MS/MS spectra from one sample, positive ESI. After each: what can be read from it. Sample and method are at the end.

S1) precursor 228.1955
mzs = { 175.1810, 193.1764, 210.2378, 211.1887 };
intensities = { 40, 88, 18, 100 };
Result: Ion formula C13H26NO2+; adduct and structure open. This scan alone may not settle the call. Some main peaks are unassigned, so the spectrum may be mixed. Observed at 10.6 min.

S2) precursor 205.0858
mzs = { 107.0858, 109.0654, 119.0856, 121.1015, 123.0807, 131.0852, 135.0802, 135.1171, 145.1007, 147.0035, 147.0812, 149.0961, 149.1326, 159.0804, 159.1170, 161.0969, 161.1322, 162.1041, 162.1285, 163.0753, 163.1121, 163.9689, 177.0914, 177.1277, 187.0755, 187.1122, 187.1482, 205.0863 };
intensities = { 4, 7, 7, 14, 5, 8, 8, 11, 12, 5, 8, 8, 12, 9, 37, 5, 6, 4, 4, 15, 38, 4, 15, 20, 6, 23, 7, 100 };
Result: Losses from the precursor: CO to 177.0914, C2H2O to 163.0753, CH2O2 to 159.0804, C2H2O3 to 131.0852. Ion formula probably C12H13O3+. This scan alone may not settle the call. Observed at 10.6 min.

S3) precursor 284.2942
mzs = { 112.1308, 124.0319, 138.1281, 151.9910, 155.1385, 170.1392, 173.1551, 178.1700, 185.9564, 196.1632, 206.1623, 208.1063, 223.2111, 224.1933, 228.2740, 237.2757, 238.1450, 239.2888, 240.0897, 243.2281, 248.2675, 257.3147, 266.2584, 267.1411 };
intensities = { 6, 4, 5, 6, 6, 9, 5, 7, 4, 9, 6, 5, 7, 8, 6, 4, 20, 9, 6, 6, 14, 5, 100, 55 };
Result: Ion formula probably C18H38NO+. Observed at 10.6 min.

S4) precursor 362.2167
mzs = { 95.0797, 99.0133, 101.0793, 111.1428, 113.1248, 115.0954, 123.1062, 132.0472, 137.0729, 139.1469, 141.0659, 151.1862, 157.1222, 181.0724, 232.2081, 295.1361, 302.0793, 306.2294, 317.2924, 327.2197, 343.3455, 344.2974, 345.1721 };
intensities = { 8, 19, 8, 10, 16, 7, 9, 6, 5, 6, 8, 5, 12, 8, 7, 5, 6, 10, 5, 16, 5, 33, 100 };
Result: Ion formula C17H32NO7+; adduct and structure open. This scan alone may not settle the call. Some main peaks are unassigned, so the spectrum may be mixed. Observed at 10.8 min.

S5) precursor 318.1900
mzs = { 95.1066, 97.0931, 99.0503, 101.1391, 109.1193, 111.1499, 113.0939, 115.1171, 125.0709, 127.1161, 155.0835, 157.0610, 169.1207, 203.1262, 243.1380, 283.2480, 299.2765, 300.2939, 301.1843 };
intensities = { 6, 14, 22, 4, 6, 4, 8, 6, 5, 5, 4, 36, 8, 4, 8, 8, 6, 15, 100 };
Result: Ion formula C15H28NO6+; adduct and structure open. This scan alone may not settle the call. Some main peaks are unassigned, so the spectrum may be mixed. Observed at 10.8 min.

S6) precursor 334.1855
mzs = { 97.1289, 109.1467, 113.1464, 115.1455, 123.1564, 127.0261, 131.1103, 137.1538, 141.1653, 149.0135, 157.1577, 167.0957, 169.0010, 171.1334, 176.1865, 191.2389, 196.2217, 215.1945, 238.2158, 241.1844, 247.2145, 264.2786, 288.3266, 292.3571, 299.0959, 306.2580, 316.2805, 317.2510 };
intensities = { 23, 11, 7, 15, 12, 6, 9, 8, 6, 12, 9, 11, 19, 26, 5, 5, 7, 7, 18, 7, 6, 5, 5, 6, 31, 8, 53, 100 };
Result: Ion formula C15H28NO7+; adduct and structure open. This scan alone may not settle the call. Some main peaks are unassigned, so the spectrum may be mixed. Observed at 10.8 min.

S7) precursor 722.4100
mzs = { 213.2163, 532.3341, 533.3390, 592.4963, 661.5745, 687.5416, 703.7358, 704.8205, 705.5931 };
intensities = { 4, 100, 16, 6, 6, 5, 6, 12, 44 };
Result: Tentatively Antioxidant TH-1790, Cc1cc(C(C)(C)C)c(O)c(C)c1Cn1c(=O)n(Cc2c(C)cc(C(C)(C)C)c(O)c2C)c(=O)n(Cc2c(C)cc(C(C)(C)C)c(O)c2C)c1=O (C42H57N3O6, [M+Na]+). This scan alone may not settle the call. Observed at 11.0 min.
Chance of each structure for C42H57N3O6 [M+Na]+: 0.51 Antioxidant TH-1790, Cc1cc(C(C)(C)C)c(O)c(C)c1Cn1c(=O)n(Cc2c(C)cc(C(C)(C)C)c(O)c2C)c(=O)n(Cc2c(C)cc(C(C)(C)C)c(O)c2C)c1=O; 0.03 CCc1cc(Cn2c(=O)n(Cc3cc(CC)c(O)c(C(C)(C)C)c3)c(=O)n(Cc3cc(CC)c(O)c(C(C)(C)C)c3)c2=O)cc(C(C)(C)C)c1O; 0.03 CC(C)c1cc(Cn2c(=O)n(Cc3cc(C(C)C)c(O)c(C(C)C)c3)c(=O)n(Cc3cc(C(C)C)c(O)c(C(C)C)c3)c2=O)cc(C(C)C)c1O; 0.43 something else

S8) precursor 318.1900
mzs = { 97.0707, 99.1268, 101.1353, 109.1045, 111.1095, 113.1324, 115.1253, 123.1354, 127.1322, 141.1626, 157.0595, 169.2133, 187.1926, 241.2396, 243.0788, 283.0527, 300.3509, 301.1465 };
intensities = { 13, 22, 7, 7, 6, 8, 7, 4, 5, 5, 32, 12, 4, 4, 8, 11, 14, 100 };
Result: Ion formula C15H28NO6+; adduct and structure open. This scan alone may not settle the call. Some main peaks are unassigned, so the spectrum may be mixed. Observed at 11.1 min.

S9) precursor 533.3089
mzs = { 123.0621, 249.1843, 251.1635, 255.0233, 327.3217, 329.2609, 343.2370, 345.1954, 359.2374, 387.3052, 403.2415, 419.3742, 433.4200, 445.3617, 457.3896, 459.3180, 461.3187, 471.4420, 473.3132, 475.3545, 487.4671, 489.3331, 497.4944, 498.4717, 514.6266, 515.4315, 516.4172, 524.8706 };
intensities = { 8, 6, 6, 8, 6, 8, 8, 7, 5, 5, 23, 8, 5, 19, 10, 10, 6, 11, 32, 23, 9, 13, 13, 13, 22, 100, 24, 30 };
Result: Ion formula probably C30H45O8+. This scan alone may not settle the call. Some main peaks are unassigned, so the spectrum may be mixed. Observed at 11.2 min.

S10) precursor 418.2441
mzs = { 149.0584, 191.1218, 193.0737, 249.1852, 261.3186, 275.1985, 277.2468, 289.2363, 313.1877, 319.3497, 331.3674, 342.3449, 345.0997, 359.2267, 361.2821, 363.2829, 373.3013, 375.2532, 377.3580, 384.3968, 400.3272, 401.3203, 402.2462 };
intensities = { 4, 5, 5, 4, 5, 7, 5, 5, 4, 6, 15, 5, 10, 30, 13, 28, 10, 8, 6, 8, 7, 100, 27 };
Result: Ion formula probably C20H36NO8+. This scan alone may not settle the call. Some main peaks are unassigned, so the spectrum may be mixed. Observed at 11.2 min.

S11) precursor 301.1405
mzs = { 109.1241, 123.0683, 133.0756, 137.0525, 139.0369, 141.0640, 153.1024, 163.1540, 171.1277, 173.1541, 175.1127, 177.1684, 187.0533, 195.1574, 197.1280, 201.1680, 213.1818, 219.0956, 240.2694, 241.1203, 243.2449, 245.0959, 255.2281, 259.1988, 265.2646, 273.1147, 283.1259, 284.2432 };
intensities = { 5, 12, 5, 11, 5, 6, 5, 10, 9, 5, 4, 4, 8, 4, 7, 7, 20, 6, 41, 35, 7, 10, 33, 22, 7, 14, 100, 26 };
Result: Losses from the precursor: C2H4O2 to 241.1203. Ion formula C16H22NaO4+; adduct and structure open. This ion alone may not settle the call. Observed at 11.3 min.

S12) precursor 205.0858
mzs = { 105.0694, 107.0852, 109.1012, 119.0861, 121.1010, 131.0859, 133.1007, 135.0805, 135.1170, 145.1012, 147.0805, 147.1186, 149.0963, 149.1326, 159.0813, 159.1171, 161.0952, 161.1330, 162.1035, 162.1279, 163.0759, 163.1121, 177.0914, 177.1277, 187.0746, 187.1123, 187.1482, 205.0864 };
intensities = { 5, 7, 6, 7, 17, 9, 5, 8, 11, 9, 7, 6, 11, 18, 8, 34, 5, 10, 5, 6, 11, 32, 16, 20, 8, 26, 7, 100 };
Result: Losses from the precursor: H2O to 187.0746, CO to 177.0914, C2H2O to 163.0759, C2H2O3 to 131.0859. Ion formula probably C12H13O3+. This scan alone may not settle the call. Observed at 11.3 min.

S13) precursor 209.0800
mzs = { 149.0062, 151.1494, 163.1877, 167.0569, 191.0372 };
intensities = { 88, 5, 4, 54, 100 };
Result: Ion formula probably C11H13O4+. This scan alone may not settle the call. Some main peaks are unassigned, so the spectrum may be mixed. Observed at 11.4 min.

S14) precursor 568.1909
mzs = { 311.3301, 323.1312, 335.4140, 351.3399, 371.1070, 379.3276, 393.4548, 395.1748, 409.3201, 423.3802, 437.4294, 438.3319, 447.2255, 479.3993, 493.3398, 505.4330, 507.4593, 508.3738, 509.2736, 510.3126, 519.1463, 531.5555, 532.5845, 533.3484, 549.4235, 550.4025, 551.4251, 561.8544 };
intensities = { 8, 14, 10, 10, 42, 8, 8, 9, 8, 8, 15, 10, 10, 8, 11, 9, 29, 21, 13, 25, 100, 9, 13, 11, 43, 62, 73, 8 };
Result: Reads as siloxane background ion. This scan alone may not settle the call. Observed at 11.5 min.

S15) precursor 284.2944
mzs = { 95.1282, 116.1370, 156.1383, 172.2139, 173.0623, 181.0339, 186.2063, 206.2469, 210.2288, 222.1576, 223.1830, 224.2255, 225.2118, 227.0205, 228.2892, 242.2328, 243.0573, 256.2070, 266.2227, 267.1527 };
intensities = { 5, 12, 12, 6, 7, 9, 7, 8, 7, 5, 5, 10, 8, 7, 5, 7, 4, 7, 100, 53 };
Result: Ion formula probably C18H38NO+. Some main peaks are unassigned, so the spectrum may be mixed. Observed at 11.6 min.

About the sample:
Species: Homo sapiens
Instrument: LTQ Orbitrap Velos
Treatment: Ebola virus infection
Extract: chloroform/methanol lipid phase (MPLEx)
Method: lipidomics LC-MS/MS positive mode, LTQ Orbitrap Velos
Time: 8 h
Material: hepatocarcinoma cell line cells
Data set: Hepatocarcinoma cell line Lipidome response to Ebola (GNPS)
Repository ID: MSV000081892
